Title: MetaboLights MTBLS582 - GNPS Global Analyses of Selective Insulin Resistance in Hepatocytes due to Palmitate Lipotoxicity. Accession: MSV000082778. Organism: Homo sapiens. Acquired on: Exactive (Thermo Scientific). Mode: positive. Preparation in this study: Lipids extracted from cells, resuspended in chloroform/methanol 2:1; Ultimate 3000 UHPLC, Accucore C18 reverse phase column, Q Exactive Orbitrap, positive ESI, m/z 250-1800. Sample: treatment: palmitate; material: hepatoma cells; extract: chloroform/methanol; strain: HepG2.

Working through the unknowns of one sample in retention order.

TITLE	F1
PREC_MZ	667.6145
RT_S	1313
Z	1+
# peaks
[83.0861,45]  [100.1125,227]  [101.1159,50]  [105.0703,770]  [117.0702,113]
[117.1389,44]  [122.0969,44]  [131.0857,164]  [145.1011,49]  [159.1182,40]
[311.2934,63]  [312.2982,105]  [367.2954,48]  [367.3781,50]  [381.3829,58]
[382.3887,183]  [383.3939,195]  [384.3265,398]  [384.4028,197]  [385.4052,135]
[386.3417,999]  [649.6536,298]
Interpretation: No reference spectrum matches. Formula: undetermined. Small ions: 131.0857 C10H11+, 117.0702 C9H9+, 105.0703 C8H9+, 100.1125 C6H14N+.

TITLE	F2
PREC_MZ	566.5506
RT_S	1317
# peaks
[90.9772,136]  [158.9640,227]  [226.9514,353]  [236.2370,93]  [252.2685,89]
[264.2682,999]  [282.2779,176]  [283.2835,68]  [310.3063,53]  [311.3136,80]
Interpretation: Tentative composition C36H72NO3+. This ion alone may not settle the call.

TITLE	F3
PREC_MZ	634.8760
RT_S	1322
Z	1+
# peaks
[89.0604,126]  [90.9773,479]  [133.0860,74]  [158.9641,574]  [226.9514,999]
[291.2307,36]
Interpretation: Likely inorganic or metal-containing ion.

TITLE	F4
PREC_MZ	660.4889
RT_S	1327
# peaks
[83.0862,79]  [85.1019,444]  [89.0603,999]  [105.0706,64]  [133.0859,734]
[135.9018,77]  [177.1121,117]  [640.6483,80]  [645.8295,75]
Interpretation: Tentatively CCCCCCCCCCOCCOCCOCCOCCOCCOCCOCCOCCOCCOCCOCCO or a related isomer (C32H66O12, [M+NH4]+).
Ranked candidates for C32H66O12 [M+NH4]+: CCCCCCCCCCOCCOCCOCCOCCOCCOCCOCCOCCOCCOCCOCCO: 0.35; something else: 0.65
Annotated peaks: 83.0862: C6H11+; 85.1019: C6H13+; 89.0603: C4H9O2+; 105.0706: C8H9+; 133.0859: C6H13O3+; 177.1121: C8H17O4+

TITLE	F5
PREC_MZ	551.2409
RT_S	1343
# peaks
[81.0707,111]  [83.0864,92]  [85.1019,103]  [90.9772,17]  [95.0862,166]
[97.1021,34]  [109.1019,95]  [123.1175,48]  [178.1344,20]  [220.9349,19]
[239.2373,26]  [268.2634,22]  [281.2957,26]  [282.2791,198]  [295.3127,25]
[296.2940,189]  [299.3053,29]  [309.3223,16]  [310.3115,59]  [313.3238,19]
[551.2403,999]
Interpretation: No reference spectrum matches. Formula: undetermined. Small ions: 123.1175 C9H15+, 109.1019 C8H13+, 97.1021 C7H13+, 95.0862 C7H11+, 85.1019 C6H13+, 83.0864 C6H11+, 81.0707 C6H9+.

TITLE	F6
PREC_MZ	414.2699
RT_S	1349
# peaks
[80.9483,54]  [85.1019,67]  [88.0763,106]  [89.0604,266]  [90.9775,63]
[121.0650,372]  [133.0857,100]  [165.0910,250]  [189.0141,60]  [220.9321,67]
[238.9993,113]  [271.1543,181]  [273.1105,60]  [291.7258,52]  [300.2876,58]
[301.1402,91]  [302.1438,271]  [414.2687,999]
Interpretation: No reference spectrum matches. Formula: undetermined. Small ions: 121.0650 C8H9O+, 89.0604 C4H9O2+, 88.0763 C4H10NO+, 85.1019 C6H13+.

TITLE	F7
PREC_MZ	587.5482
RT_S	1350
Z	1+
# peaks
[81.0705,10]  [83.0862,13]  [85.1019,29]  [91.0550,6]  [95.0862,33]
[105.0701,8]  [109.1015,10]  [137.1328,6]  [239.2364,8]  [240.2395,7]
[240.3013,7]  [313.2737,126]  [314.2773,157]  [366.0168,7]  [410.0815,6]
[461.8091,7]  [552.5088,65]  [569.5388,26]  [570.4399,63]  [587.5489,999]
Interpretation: Composition C36H72N2NaO2+; not identified further. This ion alone may not settle the call.

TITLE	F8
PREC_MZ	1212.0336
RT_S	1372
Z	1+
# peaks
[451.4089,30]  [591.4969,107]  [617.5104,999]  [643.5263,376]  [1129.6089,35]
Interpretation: Composition C74H140NaO10+; not identified further. This ion alone may not settle the call. Some main peaks are unassigned, so the spectrum may be mixed.

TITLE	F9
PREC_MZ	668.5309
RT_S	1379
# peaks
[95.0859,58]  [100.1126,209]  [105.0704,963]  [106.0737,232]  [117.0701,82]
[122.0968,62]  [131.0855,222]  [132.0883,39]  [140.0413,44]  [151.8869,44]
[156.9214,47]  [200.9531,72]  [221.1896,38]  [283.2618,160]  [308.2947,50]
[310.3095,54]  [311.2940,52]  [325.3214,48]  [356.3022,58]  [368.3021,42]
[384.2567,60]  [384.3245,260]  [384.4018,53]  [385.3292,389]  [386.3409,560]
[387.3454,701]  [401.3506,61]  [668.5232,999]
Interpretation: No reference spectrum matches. Formula: undetermined. Small ions: 122.0968 C8H12N+, 117.0701 C9H9+, 105.0704 C8H9+, 100.1126 C6H14N+, 95.0859 C7H11+.

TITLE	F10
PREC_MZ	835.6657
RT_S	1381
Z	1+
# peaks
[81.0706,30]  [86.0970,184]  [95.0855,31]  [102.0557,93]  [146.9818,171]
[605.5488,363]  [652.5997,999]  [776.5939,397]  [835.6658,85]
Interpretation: Composition C47H93N2NaO6P+; not identified further.

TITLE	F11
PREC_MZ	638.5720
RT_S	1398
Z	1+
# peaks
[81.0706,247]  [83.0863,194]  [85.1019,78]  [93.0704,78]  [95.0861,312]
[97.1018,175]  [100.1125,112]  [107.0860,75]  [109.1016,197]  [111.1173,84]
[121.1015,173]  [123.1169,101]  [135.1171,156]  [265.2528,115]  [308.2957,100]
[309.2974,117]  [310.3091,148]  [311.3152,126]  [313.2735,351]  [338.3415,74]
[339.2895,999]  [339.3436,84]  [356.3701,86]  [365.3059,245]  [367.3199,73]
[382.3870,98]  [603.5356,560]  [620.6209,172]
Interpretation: Composition C39H76NO5+; not identified further. Likely class: Glycerolipids.
Annotated peaks: 81.0706: C6H9+; 83.0863: C6H11+; 85.1019: C6H13+; 93.0704: C7H9+; 95.0861: C7H11+; 97.1018: C7H13+; 107.0860: C8H11+; 109.1016: C8H13+; 111.1173: C8H15+; 121.1015: C9H13+; 123.1169: C9H15+; 135.1171: C10H15+; 265.2528: C18H33O+; 308.2957: C20H38NO+; 365.3059: C23H41O3+; 603.5356: C39H71O4+ (H2O + NH3 lost)

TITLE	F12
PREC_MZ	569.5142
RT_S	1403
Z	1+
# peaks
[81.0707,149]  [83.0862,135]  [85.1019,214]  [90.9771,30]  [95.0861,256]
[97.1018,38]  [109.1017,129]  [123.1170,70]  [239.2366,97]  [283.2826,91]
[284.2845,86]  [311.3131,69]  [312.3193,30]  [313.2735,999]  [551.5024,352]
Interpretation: Tentative composition C35H69O5+. This ion alone may not settle the call.

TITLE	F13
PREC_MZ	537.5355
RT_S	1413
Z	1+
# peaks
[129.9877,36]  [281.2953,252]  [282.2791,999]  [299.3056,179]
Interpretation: Composition C34H69N2O2+; not identified further.

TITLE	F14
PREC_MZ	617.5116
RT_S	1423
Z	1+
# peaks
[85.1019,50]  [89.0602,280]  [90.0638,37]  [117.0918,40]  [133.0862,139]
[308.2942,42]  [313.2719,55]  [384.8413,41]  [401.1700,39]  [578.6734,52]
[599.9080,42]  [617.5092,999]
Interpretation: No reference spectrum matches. Formula: undetermined. Small ions: 133.0862 C6H13O3+, 117.0918 C6H13O2+, 89.0602 C4H9O2+, 85.1019 C6H13+.

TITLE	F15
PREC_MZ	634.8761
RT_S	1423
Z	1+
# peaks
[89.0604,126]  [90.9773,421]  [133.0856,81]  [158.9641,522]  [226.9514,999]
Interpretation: Likely inorganic or metal-containing ion.

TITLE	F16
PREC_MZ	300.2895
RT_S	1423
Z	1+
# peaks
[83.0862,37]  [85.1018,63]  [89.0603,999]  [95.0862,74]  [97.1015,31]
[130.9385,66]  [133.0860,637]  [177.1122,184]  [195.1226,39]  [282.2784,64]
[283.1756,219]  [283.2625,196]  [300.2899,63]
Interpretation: Composition C18H38NO2+; not identified further. May be an in-source fragment.

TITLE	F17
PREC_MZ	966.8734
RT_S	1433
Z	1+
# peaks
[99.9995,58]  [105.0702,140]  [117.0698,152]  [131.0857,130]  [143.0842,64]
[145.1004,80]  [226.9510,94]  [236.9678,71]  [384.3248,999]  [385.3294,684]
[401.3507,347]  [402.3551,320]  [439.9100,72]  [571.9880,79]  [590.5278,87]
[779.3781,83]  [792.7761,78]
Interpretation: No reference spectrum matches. Formula: undetermined. Small ions: 131.0857 C10H11+, 117.0698 C9H9+, 105.0702 C8H9+.

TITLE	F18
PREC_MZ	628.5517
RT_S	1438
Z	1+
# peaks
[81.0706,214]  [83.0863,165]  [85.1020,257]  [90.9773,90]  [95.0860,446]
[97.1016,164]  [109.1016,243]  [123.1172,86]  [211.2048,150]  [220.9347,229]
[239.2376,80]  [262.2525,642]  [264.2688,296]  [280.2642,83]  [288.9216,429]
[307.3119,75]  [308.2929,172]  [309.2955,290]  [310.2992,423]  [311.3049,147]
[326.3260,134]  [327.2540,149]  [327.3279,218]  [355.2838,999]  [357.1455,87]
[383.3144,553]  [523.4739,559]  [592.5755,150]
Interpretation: Composition C37H74NO6+; not identified further.

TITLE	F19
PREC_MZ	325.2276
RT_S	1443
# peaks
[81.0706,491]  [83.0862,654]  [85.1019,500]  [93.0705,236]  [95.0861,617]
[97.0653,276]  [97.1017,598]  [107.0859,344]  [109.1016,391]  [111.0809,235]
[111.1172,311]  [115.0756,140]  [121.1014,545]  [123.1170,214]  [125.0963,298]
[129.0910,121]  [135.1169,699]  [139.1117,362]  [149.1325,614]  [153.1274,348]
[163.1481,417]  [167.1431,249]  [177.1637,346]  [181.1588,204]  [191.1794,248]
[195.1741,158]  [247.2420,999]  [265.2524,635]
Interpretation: Composition C21H29N2O+; not identified further.
Annotated peaks: 81.0706: C6H9+; 83.0862: C6H11+; 85.1019: C6H13+; 93.0705: C7H9+; 95.0861: C7H11+; 97.0653: C6H9O+; 97.1017: C7H13+; 107.0859: C8H11+; 109.1016: C8H13+; 111.0809: C7H11O+; 111.1172: C8H15+; 121.1014: C9H13+; 123.1170: C9H15+; 125.0963: C8H13O+; 135.1169: C10H15+; 139.1117: C9H15O+; 149.1325: C11H17+; 153.1274: C10H17O+; 163.1481: C12H19+; 167.1431: C11H19O+; 177.1637: C13H21+; 181.1588: C12H21O+; 191.1794: C14H23+
